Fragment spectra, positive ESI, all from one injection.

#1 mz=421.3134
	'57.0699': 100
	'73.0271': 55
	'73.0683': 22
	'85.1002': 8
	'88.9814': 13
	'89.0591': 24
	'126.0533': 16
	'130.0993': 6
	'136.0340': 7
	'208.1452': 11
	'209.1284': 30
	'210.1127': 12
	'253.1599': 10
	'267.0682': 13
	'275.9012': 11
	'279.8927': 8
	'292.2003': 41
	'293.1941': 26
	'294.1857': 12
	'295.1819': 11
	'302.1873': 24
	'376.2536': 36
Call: Small ions: 89.0591 C4H9O2+, 85.1002 C6H13+, 73.0271 C3H5O2+, 57.0699 C4H9+. Observed at 5.7 min.

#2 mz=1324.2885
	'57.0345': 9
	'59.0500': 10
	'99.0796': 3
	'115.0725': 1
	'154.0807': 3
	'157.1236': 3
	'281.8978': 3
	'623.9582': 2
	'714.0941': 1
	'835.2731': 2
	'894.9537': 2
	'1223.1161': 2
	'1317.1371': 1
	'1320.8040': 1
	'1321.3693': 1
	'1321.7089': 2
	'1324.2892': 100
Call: Small ions: 157.1236 C9H17O2+, 59.0500 C3H7O+, 57.0345 C3H5O+. Observed at 5.7 min.

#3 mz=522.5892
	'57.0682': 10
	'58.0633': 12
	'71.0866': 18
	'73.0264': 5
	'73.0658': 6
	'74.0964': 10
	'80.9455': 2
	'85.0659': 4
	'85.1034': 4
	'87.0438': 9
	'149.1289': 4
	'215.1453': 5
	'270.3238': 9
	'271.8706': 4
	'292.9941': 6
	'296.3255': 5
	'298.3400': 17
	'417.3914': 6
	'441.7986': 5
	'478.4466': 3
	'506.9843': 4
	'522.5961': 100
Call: Small ions: 87.0438 C4H7O2+, 85.0659 C5H9O+, 74.0964 C4H12N+, 73.0658 C4H9O+, 71.0866 C5H11+. Observed at 5.7 min.

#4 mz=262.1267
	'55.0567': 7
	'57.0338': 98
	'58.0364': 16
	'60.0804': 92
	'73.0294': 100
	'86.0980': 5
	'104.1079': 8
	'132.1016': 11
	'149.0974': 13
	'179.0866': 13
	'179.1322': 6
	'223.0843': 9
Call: Ion formula probably C11H20NO6+. Estimated probability 0.52. Observed at 5.8 min.

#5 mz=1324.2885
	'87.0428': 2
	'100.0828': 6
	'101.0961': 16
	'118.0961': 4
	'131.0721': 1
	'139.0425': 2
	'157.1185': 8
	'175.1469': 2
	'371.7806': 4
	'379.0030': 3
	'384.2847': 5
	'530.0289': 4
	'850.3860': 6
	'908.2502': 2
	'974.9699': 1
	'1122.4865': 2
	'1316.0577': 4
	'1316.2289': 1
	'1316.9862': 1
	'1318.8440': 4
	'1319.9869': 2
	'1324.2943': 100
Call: Small ions: 118.0961 C4H12N3O+, 87.0428 C4H7O2+. Observed at 5.9 min.

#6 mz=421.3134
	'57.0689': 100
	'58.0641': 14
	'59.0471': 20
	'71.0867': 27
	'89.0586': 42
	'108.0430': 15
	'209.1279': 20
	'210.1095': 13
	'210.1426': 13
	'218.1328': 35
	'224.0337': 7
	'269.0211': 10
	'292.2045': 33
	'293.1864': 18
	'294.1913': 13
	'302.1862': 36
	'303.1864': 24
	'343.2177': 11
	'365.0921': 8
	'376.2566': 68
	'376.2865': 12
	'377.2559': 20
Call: Precursor loses C2H7N to 376.2566. Small ions: 89.0586 C4H9O2+, 71.0867 C5H11+, 58.0641 C3H8N+, 57.0689 C4H9+. Observed at 5.6 min.

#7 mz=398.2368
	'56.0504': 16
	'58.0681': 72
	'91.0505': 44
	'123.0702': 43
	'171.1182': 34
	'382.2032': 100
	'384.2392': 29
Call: Ion formula probably C21H33N3NaO3+. Another ion of the same compound would help confirm this. Observed at 5.8 min.

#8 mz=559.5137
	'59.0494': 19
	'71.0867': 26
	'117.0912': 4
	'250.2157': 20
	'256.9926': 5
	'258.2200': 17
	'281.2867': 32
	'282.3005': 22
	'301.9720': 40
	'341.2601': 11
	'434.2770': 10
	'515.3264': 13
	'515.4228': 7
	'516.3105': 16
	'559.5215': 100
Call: Small ions: 71.0867 C5H11+, 59.0494 C3H7O+. Observed at 5.6 min.

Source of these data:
Organism listed for the study: Marine sponges, algae and tunicates
Preparation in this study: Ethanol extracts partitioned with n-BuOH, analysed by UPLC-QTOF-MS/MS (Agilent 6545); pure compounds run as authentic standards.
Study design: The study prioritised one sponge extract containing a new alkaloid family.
Material: marine sponge n-BuOH extract
Extract: n-BuOH partition of EtOH extract
Method: UPLC-QTOF MS/MS, Agilent 6545
Study: Marine Specimens Lab
